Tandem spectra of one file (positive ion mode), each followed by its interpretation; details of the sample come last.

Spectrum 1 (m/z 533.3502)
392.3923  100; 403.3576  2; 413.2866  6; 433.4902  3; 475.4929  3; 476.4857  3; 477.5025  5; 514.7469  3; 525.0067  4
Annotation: Ion formula probably C30H50N2O4P+. This ion alone may not settle the call. It comes off at 20.3 min.

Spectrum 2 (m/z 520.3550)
251.0468  4 <C12H12O4P+>; 307.1090  33 <C16H20O4P+>; 363.1718  100 <C20H28O4P+>; 419.2343  15 <C24H36O4P+>
Annotation: Tentatively bis(2,4-ditert-butylphenyl) ethyl phosphate, CCOP(=O)(Oc1ccc(C(C)(C)C)cc1C(C)(C)C)Oc1ccc(C(C)(C)C)cc1C(C)(C)C or a related isomer (C30H47O4P, [M+NH4]+). It comes off at 20.3 min.
Chance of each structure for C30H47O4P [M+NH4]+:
- bis(2,4-ditert-butylphenyl) ethyl phosphate, CCOP(=O)(Oc1ccc(C(C)(C)C)cc1C(C)(C)C)Oc1ccc(C(C)(C)C)cc1C(C)(C)C: 0.43
- none of these: 0.57

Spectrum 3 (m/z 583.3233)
95.0854  7 <C7H11+>; 97.1010  3; 98.9843  13 <H4O4P+>; 100.1123  5; 109.1010  5 <C8H13+>; 123.1163  12 <C9H15+>; 133.0856  4 <C6H13O3+>; 155.0104  58 <C3H8O5P+>; 184.0728  6; 216.1221  10; 217.1260  5; 227.0482  6; 253.0984  5 <C13H18O3P+>; 271.1082  9 <C13H20O4P+>; 283.1087  8 <C14H20O4P+>; 297.0866  4; 297.1231  5 <C15H22O4P+>; 313.1198  100 <C15H22O5P+>; 318.2322  3; 322.1384  4; 341.3051  23 <C21H41O3+>; 353.1515  17; 378.9457  3; 498.2544  5; 500.3051  14; 525.2397  3; 575.0497  4; 575.6695  3
Annotation: Likely the lipid LPI 18:0 (C27H53O12P, [M+H-H2O]+). A better scan would help confirm this. It comes off at 20.4 min.

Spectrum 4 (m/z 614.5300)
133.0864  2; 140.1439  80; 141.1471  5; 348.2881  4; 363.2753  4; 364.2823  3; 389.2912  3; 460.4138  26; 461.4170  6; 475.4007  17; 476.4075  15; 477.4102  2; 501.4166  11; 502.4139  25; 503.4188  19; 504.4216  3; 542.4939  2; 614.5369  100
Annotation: Likely inorganic or metal-containing ion. A better scan would help confirm this. It comes off at 20.4 min.

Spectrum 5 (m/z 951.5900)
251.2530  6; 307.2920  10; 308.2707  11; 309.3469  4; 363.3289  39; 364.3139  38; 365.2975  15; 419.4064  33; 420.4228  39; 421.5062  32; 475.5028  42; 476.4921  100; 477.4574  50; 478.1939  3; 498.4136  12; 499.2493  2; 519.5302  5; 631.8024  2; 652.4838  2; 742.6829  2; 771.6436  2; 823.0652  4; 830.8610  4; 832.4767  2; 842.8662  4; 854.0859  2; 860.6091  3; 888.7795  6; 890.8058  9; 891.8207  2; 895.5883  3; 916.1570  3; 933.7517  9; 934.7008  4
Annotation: Ion formula probably C56H87O8P2+. The selected precursor is its M+2 isotope peak. It comes off at 20.4 min.

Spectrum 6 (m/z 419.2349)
123.0804  6 <C8H11O+>; 251.0468  31 <C12H12O4P+>; 307.1093  100 <C16H20O4P+>; 363.1718  88 <C20H28O4P+ loss of C4H8>
Annotation: Tentatively CC(C)(C)c1ccc(OP(=O)(O)Oc2ccccc2C(C)(C)C)c(C(C)(C)C)c1 or a related isomer (C24H35O4P, [M+H]+). Likely class: Organic phosphoric acids and derivatives. It comes off at 20.5 min.
Chance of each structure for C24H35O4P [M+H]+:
- CC(C)(C)c1ccc(OP(=O)(O)Oc2ccccc2C(C)(C)C)c(C(C)(C)C)c1: 0.11
- CC(C)(C)c1ccc(OP(=O)(O)Oc2ccc(C(C)(C)C)cc2C(C)(C)C)cc1 (in silico): 0.05
- none of these: 0.84

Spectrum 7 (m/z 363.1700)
133.0860  15; 151.0965  3; 177.1120  3; 195.1227  11; 251.0468  56 <C12H12O4P+>; 307.1094  100 <C16H20O4P+ loss of C4H8>; 363.1719  50 <precursor>
Annotation: Likely formula C20H27O4P ([M+H]+, ion C20H28O4P+). Likely class: Organic phosphoric acids and derivatives. It comes off at 20.5 min.
Chance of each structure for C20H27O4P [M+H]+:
- bis(4-tert-butylphenyl) hydrogen phosphate, CC(C)(C)c1ccc(OP(=O)(O)Oc2ccc(C(C)(C)C)cc2)cc1: 0.28
- bis(2-tert-butylphenyl) hydrogen phosphate, CC(C)(C)c1ccccc1OP(=O)(O)Oc1ccccc1C(C)(C)C: 0.08
- none of these: 0.64

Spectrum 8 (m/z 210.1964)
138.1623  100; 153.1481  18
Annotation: Ion formula C12H24N3+; adduct and structure open. A better scan would help confirm this. Much of the strong signal is not assigned to this ion. It comes off at 20.5 min.

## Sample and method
Species: Homo sapiens
Instrument: LTQ Orbitrap Velos
Time: 24 h
Method: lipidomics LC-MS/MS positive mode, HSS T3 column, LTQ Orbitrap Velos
Material: primary human airway epithelial cells
Treatment: mock infection
Data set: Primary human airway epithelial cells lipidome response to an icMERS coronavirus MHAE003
